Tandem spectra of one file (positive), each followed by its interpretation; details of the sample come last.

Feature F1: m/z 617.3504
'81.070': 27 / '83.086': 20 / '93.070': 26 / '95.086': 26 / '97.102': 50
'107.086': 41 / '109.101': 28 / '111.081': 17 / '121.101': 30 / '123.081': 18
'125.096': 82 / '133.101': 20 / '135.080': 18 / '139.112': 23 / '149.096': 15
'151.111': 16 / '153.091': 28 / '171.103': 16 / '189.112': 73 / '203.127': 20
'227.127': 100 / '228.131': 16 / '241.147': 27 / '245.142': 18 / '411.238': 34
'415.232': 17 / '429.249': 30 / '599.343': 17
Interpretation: Tentative composition C31H53O12+. RT = 5.0 min.
Peak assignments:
81.070 C6H9+
83.086 C6H11+
93.070 C7H9+
95.086 C7H11+
97.102 C7H13+
107.086 C8H11+
109.101 C8H13+
111.081 C7H11O+
133.101 C10H13+
139.112 C9H15O+
151.111 C10H15O+
153.091 C9H13O2+
189.112 C9H17O4+
203.127 C10H19O4+
227.127 C12H19O4+
411.238 C22H35O7+
415.232 C21H35O8+
429.249 C22H37O8+
599.343 C31H51O11+ (loss of H2O)

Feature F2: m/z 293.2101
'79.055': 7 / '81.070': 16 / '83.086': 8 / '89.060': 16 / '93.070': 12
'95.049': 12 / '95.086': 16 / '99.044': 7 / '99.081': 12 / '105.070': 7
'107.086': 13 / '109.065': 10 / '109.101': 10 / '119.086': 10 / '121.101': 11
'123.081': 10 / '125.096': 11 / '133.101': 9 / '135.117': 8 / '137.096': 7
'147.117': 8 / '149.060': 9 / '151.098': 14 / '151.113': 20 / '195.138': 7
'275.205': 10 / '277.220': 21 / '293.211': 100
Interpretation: Tentative composition C18H29O3+. Estimated probability 0.82. RT = 5.1 min.
Peak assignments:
79.055 C6H7+
81.070 C6H9+
83.086 C6H11+
93.070 C7H9+
95.049 C6H7O+
95.086 C7H11+
99.044 C5H7O2+
99.081 C6H11O+
105.070 C8H9+
107.086 C8H11+
109.065 C7H9O+
109.101 C8H13+
119.086 C9H11+
133.101 C10H13+
135.117 C10H15+
137.096 C9H13O+
147.117 C11H15+
149.060 C9H9O2+
195.138 C12H19O2+ (loss of C6H10O)
293.211 precursor

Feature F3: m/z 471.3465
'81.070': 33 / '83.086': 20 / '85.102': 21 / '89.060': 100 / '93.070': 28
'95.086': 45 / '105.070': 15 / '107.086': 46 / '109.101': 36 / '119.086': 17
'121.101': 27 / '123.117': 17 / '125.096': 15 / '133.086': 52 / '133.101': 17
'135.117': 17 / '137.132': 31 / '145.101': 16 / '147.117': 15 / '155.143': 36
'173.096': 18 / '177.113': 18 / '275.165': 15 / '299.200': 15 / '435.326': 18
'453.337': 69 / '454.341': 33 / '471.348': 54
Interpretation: Ion C30H47O4+, likely [M+H]+ of C30H46O4; structure open. Estimated probability 0.89. RT = 5.1 min.
Peak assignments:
81.070 C6H9+
83.086 C6H11+
85.102 C6H13+
93.070 C7H9+
95.086 C7H11+
105.070 C8H9+
107.086 C8H11+
109.101 C8H13+
119.086 C9H11+
123.117 C9H15+
133.101 C10H13+
135.117 C10H15+
137.132 C10H17+
145.101 C11H13+
147.117 C11H15+
155.143 C10H19O+
173.096 C12H13O+
299.200 C20H27O2+
435.326 C30H43O2+ (loss of 2 H2O)
453.337 C30H45O3+ (loss of H2O)
471.348 precursor

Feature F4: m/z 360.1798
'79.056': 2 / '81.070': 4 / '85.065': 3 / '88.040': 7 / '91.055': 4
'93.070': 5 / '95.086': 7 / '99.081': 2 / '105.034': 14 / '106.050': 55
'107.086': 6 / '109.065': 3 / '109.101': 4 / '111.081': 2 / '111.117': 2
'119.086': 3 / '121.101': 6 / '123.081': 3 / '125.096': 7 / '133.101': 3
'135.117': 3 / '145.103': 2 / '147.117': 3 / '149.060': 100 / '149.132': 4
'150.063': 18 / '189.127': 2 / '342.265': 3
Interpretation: Tentative composition C20H26NO5+. This scan alone may not settle the call. Estimated probability 0.60. RT = 5.0 min.
Peak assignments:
81.070 C6H9+
91.055 C7H7+
93.070 C7H9+
95.086 C7H11+
105.034 C7H5O+
107.086 C8H11+
109.101 C8H13+
149.060 C9H9O2+

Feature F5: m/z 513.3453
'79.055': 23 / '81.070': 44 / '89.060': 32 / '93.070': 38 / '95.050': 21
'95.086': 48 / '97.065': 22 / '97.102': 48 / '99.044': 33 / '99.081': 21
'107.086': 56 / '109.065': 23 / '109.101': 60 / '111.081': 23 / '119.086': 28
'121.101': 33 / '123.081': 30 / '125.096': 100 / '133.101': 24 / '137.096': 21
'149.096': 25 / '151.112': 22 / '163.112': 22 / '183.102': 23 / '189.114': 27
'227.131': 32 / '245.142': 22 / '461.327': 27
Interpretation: Small ions: 163.112 C11H15O+, 151.112 C10H15O+, 137.096 C9H13O+, 133.101 C10H13+, 119.086 C9H11+, 111.081 C7H11O+, 109.101 C8H13+, 109.065 C7H9O+, 107.086 C8H11+, 99.081 C6H11O+, 99.044 C5H7O2+, 97.102 C7H13+, 97.065 C6H9O+, 95.086 C7H11+, 95.050 C6H7O+, 93.070 C7H9+, 89.060 C4H9O2+, 81.070 C6H9+, 79.055 C6H7+. No formula scored well. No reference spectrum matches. RT = 5.0 min

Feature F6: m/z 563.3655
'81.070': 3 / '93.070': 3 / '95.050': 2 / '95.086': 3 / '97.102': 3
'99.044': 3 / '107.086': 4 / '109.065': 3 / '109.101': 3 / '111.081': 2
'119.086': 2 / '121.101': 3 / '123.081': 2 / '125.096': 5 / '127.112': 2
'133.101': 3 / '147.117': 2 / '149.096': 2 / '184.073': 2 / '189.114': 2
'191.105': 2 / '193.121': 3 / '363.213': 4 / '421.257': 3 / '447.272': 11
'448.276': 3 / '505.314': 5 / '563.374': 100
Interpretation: Small ions: 147.117 C11H15+, 133.101 C10H13+, 127.112 C8H15O+, 119.086 C9H11+, 111.081 C7H11O+, 109.101 C8H13+, 109.065 C7H9O+, 107.086 C8H11+, 99.044 C5H7O2+, 97.102 C7H13+, 95.086 C7H11+, 95.050 C6H7O+, 93.070 C7H9+, 81.070 C6H9+. No formula scored well. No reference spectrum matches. RT = 5.0 min

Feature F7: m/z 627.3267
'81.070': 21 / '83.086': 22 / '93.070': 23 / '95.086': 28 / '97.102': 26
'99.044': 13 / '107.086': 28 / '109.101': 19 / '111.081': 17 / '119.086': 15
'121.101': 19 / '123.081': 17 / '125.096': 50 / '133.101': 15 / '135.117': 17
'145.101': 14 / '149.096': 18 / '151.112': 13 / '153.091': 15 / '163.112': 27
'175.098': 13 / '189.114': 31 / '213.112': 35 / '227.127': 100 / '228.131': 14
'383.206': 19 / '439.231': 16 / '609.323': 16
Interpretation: Small ions: 163.112 C11H15O+, 151.112 C10H15O+, 145.101 C11H13+, 135.117 C10H15+, 133.101 C10H13+, 119.086 C9H11+, 111.081 C7H11O+, 109.101 C8H13+, 107.086 C8H11+, 99.044 C5H7O2+, 97.102 C7H13+, 95.086 C7H11+, 93.070 C7H9+, 83.086 C6H11+, 81.070 C6H9+. Tentative formulas, best first: C34H47N2O9+, score 0.23. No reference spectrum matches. RT = 5.0 min

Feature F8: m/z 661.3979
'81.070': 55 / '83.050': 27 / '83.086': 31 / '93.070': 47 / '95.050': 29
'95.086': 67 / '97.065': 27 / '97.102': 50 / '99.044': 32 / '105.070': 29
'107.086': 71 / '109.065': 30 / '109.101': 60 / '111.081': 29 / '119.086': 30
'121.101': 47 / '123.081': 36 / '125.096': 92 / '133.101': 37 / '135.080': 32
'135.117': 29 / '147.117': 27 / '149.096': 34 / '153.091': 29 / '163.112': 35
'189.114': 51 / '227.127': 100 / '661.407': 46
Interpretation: Small ions: 163.112 C11H15O+, 147.117 C11H15+, 135.117 C10H15+, 133.101 C10H13+, 119.086 C9H11+, 111.081 C7H11O+, 109.101 C8H13+, 109.065 C7H9O+, 107.086 C8H11+, 105.070 C8H9+, 99.044 C5H7O2+, 97.102 C7H13+, 97.065 C6H9O+, 95.086 C7H11+, 95.050 C6H7O+, 93.070 C7H9+, 83.086 C6H11+, 83.050 C5H7O+, 81.070 C6H9+. No formula scored well. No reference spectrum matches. RT = 5.0 min

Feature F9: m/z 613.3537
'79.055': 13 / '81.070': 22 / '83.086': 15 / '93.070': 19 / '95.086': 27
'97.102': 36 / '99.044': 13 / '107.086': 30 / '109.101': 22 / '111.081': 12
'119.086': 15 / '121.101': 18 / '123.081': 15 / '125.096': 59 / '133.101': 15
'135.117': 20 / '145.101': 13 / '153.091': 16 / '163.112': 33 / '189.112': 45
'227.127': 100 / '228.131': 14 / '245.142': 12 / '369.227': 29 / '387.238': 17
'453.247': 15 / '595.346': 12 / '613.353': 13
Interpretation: Small ions: 163.112 C11H15O+, 145.101 C11H13+, 135.117 C10H15+, 133.101 C10H13+, 119.086 C9H11+, 111.081 C7H11O+, 109.101 C8H13+, 107.086 C8H11+, 99.044 C5H7O2+, 97.102 C7H13+, 95.086 C7H11+, 93.070 C7H9+, 83.086 C6H11+, 81.070 C6H9+, 79.055 C6H7+. Tentative formulas, best first: C27H53N2O13+, score 0.44; C39H49O6+, score 0.39. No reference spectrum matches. RT = 5.1 min

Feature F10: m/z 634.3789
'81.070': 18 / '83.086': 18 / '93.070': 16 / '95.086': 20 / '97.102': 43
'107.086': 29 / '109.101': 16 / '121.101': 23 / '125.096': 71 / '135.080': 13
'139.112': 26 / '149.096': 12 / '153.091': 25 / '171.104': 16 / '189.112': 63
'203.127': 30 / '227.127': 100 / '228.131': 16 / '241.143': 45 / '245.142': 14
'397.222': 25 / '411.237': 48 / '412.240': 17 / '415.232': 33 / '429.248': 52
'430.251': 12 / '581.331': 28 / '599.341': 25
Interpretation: Tentative composition C31H56NO12+. RT = 5.0 min.
Peak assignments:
81.070 C6H9+
83.086 C6H11+
93.070 C7H9+
95.086 C7H11+
97.102 C7H13+
107.086 C8H11+
109.101 C8H13+
139.112 C9H15O+
153.091 C9H13O2+
171.104 C12H13N+•
189.112 C9H17O4+
203.127 C10H19O4+
227.127 C12H19O4+
241.143 C13H21O4+
245.142 C15H19NO2+•
397.222 C21H33O7+
411.237 C22H35O7+
415.232 C21H35O8+
429.248 C22H37O8+
581.331 C31H49O10+ (loss of 2 H2O + NH3)
599.341 C31H51O11+ (loss of H2O + NH3)

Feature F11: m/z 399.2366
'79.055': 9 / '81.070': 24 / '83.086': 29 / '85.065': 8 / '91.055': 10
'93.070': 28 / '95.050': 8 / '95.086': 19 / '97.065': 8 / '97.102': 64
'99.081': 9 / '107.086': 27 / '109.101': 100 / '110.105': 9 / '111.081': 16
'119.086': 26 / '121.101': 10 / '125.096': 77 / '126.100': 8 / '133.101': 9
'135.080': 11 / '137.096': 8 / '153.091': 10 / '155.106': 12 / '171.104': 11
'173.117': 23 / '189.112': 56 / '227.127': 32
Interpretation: Tentative formulas, best first: C21H35O7+, score 0.76. If right, neutral C21H34O7, [M+H]+. Assuming C21H35O7+: main product ions: 227.127 C12H19O4+, 189.112 C9H17O4+, 173.117 C9H17O3+, 155.106 C9H15O2+, 153.091 C9H13O2+, 137.096 C9H13O+, 133.101 C10H13+, 119.086 C9H11+, 111.081 C7H11O+, 109.101 C8H13+, 107.086 C8H11+, 99.081 C6H11O+, 97.102 C7H13+, 97.065 C6H9O+, 95.086 C7H11+, 95.050 C6H7O+, 93.070 C7H9+, 91.055 C7H7+, 85.065 C5H9O+, 83.086 C6H11+, 81.070 C6H9+, 79.055 C6H7+. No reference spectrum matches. RT = 5.0 min

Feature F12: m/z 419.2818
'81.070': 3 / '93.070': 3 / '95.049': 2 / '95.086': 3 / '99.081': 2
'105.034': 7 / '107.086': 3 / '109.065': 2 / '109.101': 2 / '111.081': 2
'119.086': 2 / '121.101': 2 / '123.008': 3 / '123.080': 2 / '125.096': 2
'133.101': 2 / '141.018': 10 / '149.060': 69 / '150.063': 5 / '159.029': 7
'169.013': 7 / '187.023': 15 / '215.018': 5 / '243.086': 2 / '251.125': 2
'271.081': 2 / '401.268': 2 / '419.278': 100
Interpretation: Tentative formulas, best first: C22H43O5S+, score 0.58. If right, neutral C22H42O5S, [M+H]+. Assuming C22H43O5S+: peaks explained: 159.029 C6H7O5+, 149.060 C9H9O2+, 141.018 C6H5O4+, 107.086 C8H11+, 105.034 C7H5O+, 95.086 C7H11+. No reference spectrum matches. RT = 5.0 min

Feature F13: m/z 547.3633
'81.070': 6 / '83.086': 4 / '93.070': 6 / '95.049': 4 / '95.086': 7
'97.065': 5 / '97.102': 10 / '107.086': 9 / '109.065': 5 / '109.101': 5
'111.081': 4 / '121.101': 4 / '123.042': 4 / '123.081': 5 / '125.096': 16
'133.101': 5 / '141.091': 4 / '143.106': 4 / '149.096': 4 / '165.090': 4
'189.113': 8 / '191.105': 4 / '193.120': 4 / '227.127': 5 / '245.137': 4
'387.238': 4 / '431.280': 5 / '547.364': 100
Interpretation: Tentative formulas, best first: C32H51O7+, score 0.80. Assuming C32H51O7+: fragments: 431.280 C26H39O5+, 387.238 C20H35O7+, 227.127 C12H19O4+, 165.090 C10H13O2+, 143.106 C8H15O2+, 141.091 C8H13O2+, 133.101 C10H13+, 111.081 C7H11O+, 109.101 C8H13+, 109.065 C7H9O+, 107.086 C8H11+, 97.102 C7H13+, 97.065 C6H9O+, 95.086 C7H11+, 95.049 C6H7O+, 93.070 C7H9+, 83.086 C6H11+, 81.070 C6H9+. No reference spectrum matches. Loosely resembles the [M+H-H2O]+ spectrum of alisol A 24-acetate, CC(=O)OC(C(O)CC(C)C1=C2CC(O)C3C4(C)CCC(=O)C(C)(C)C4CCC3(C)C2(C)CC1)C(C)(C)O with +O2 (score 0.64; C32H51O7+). RT = 5.0 min

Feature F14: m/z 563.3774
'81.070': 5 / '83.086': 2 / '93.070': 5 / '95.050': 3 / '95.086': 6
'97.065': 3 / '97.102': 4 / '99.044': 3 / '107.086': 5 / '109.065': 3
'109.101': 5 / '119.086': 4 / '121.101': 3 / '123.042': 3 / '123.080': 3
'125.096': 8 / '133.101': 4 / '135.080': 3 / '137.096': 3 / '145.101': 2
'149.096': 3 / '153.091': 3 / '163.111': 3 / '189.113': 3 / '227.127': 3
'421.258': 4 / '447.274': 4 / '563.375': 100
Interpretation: Tentative composition C27H56NaO10+. This ion alone may not settle the call. Estimated probability 0.51. RT = 5.1 min.
Peak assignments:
81.070 C6H9+
83.086 C6H11+
93.070 C7H9+
95.050 C6H7O+
95.086 C7H11+
97.065 C6H9O+
97.102 C7H13+
99.044 C5H7O2+
107.086 C8H11+
109.065 C7H9O+
109.101 C8H13+
119.086 C9H11+
133.101 C10H13+
137.096 C9H13O+
145.101 C11H13+
153.091 C9H13O2+
163.111 C11H15O+
189.113 C9H17O4+
227.127 C12H19O4+
563.375 precursor

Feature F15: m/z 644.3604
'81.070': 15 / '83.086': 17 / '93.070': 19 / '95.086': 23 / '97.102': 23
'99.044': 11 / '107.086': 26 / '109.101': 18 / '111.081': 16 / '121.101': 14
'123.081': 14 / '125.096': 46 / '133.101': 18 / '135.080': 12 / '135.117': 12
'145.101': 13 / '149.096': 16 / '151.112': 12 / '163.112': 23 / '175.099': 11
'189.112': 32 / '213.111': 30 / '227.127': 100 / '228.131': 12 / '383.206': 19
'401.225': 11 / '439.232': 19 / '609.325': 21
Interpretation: Tentative composition C30H55NNaO12+. This ion alone may not settle the call. Estimated probability 0.88. RT = 5.0 min.
Peak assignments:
81.070 C6H9+
83.086 C6H11+
93.070 C7H9+
95.086 C7H11+
97.102 C7H13+
99.044 C5H7O2+
107.086 C8H11+
109.101 C8H13+
111.081 C7H11O+
133.101 C10H13+
135.117 C10H15+
145.101 C11H13+
151.112 C10H15O+
163.112 C11H15O+
175.099 C11H13NO+•
189.112 C9H17O4+
213.111 C11H17O4+
227.127 C12H19O4+
383.206 C20H31O7+
439.232 C21H36NaO8+

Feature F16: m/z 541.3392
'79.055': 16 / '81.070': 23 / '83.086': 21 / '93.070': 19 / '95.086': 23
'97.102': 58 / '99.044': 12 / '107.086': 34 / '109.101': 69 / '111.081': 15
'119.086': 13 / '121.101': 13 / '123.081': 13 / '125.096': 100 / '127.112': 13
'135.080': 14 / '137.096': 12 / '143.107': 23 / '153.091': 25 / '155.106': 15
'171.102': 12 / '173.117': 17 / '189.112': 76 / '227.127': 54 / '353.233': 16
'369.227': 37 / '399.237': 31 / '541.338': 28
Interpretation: Small ions: 173.117 C9H17O3+, 171.102 C9H15O3+, 155.106 C9H15O2+, 143.107 C8H15O2+, 137.096 C9H13O+, 127.112 C8H15O+, 119.086 C9H11+, 111.081 C7H11O+, 109.101 C8H13+, 107.086 C8H11+, 99.044 C5H7O2+, 97.102 C7H13+, 95.086 C7H11+, 93.070 C7H9+, 83.086 C6H11+, 81.070 C6H9+, 79.055 C6H7+. No formula scored well. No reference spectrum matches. RT = 5.0 min

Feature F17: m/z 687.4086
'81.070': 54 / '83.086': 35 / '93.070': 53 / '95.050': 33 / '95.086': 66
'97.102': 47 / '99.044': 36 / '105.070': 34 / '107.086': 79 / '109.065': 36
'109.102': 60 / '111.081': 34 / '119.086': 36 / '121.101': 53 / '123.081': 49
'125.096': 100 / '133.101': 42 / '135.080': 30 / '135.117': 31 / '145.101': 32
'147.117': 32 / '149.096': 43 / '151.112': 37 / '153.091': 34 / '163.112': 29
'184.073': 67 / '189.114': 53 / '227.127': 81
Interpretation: Small ions: 163.112 C11H15O+, 151.112 C10H15O+, 147.117 C11H15+, 145.101 C11H13+, 135.117 C10H15+, 133.101 C10H13+, 119.086 C9H11+, 111.081 C7H11O+, 109.102 C8H13+, 109.065 C7H9O+, 107.086 C8H11+, 105.070 C8H9+, 99.044 C5H7O2+, 97.102 C7H13+, 95.086 C7H11+, 95.050 C6H7O+, 93.070 C7H9+, 83.086 C6H11+, 81.070 C6H9+. No formula scored well. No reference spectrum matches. RT = 5.0 min

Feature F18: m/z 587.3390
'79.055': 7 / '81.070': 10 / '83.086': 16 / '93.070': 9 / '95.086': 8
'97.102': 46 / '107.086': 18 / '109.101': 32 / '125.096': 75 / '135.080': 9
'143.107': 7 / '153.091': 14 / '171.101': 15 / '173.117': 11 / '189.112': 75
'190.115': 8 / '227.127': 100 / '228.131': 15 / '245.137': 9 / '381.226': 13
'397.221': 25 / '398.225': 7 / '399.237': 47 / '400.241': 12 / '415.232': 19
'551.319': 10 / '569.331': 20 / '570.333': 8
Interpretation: Tentative composition C30H51O11+. RT = 5.1 min.
Peak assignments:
79.055 C6H7+
81.070 C6H9+
83.086 C6H11+
93.070 C7H9+
95.086 C7H11+
97.102 C7H13+
107.086 C8H11+
109.101 C8H13+
143.107 C8H15O2+
153.091 C9H13O2+
171.101 C9H15O3+
173.117 C9H17O3+
189.112 C9H17O4+
227.127 C12H19O4+
245.137 C12H21O5+
381.226 C21H33O6+
397.221 C21H33O7+
399.237 C21H35O7+
415.232 C21H35O8+
551.319 C30H47O9+ (loss of 2 H2O)
569.331 C30H49O10+ (loss of H2O)

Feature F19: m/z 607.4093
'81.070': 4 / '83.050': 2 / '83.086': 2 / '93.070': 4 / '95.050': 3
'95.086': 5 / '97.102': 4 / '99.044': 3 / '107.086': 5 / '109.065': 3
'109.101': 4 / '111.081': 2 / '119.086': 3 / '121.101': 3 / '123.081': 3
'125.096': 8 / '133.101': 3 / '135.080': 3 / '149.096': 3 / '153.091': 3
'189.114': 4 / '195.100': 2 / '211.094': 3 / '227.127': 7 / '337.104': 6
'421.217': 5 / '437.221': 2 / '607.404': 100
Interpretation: Small ions: 133.101 C10H13+, 119.086 C9H11+, 111.081 C7H11O+, 109.101 C8H13+, 109.065 C7H9O+, 107.086 C8H11+, 99.044 C5H7O2+, 97.102 C7H13+, 95.086 C7H11+, 95.050 C6H7O+, 93.070 C7H9+, 83.086 C6H11+, 83.050 C5H7O+, 81.070 C6H9+. No formula scored well. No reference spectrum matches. RT = 5.1 min

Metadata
Listed for the study as a whole: Homo sapiens, environmental samples
Mass spectrometer: Orbitrap (Q-Exactive)
Study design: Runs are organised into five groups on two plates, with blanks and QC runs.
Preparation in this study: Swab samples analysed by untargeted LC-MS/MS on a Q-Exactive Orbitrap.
Material: swab
